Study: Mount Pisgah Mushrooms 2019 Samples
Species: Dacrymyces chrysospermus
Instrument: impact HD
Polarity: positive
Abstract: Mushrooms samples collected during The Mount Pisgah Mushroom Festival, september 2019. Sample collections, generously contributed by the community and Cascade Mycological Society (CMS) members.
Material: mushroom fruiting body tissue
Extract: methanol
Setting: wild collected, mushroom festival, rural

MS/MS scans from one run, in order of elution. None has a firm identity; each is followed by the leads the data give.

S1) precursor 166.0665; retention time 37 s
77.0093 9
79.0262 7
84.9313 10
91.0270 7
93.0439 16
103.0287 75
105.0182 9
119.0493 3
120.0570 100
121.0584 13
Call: Unknown.

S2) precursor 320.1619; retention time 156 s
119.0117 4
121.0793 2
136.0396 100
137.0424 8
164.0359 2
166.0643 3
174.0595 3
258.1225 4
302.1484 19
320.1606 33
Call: Candidate ion formulas, none certain: C16H22N3O4+ 0.81. Top candidate: [M+H]+ of C16H21N3O4. If C16H22N3O4+: assigned ions: 302.1484 C16H20N3O3+, 136.0396 C7H6NO2+.

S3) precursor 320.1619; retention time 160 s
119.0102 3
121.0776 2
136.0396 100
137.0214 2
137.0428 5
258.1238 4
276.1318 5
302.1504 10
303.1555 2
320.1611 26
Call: Candidate ion formulas, none certain: C16H22N3O4+ 0.45. Precursor loses H2O to 302.1504.

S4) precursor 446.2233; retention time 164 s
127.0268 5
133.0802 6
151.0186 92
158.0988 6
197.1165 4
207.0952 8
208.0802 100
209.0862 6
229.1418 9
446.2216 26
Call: No annotation.

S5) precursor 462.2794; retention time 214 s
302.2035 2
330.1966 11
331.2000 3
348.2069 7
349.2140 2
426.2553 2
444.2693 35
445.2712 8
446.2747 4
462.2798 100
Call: Candidate ion formulas, none certain: C25H40N3O3S+ 0.28. Precursor loses H2O to 444.2693.

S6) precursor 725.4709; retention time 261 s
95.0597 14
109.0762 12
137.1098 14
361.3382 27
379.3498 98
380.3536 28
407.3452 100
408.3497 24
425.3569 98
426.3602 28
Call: Small ions: 109.0762 C6H9N2+, 95.0597 C5H7N2+.

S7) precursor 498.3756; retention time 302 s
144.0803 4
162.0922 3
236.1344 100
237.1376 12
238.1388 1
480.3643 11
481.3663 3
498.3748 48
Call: Precursor loses H2O to 480.3643.

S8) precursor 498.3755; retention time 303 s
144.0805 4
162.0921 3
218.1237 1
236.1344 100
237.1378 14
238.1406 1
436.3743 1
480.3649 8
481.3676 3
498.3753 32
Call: No confident match or formula.

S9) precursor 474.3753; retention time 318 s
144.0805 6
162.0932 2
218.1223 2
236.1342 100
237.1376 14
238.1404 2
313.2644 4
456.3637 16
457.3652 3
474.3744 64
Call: Precursor loses H2O to 456.3637. Small ions: 144.0805 C10H10N+.

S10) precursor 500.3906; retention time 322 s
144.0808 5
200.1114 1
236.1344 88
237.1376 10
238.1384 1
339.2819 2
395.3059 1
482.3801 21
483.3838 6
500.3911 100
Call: Precursor loses H2O to 482.3801. Small ions: 144.0808 C10H10N+.

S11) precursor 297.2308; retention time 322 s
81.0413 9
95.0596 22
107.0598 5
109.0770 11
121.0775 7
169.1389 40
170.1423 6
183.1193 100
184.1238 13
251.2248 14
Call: Precursor loses CH2O2 to 251.2248. Small ions: 95.0596 C5H7N2+.

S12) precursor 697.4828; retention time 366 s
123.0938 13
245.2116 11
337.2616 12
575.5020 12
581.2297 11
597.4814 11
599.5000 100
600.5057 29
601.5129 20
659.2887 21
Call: Composition C39H70O8P+; not identified further.

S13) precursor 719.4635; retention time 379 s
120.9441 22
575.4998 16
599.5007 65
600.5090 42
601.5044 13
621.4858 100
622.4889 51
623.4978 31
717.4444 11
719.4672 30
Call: Ion formula probably C39H69NaO8P+.
Annotated peaks: 719.4672 C39H69NaO8P+ (precursor); 623.4978 C39H68NaO4+; 621.4858 C39H66NaO4+; 599.5007 C37H68NaO4+

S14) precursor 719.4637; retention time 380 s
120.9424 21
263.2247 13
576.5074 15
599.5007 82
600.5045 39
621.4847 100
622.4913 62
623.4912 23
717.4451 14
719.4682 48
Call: Ion formula probably C39H69NaO8P+.
Annotated peaks: 719.4682 C39H69NaO8P+ (precursor); 622.4913 C39H67NaO4+•; 621.4847 C39H66NaO4+; 599.5007 C37H68NaO4+

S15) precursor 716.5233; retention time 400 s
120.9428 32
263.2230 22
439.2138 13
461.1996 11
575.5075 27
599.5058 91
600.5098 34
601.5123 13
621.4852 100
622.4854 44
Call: Ion C39H75NO8P+, likely [M+H]+ of C39H74NO8P; structure open.
Annotated peaks: 621.4852 C34H70O7P+; 263.2230 C14H31O4+
